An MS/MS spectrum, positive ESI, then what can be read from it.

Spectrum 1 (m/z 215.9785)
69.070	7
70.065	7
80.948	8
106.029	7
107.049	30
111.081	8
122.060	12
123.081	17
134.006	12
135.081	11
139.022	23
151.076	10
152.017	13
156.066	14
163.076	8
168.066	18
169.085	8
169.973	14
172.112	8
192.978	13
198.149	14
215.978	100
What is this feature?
Best ion formula, uncertain: C7H6NO3S2+. This spectrum alone may not be enough to confirm it. RT 2.3 min.

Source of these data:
Organism or sample type: Homo sapiens
Acquired on: Q Exactive
Preparation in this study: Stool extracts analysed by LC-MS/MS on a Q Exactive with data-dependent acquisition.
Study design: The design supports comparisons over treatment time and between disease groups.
Material: feces
Clinical group: inflammatory bowel disease
Time: week 6
Study: Untargeted Metabolomics Samples UCSD
Tags: untargeted metabolomics, LCMS
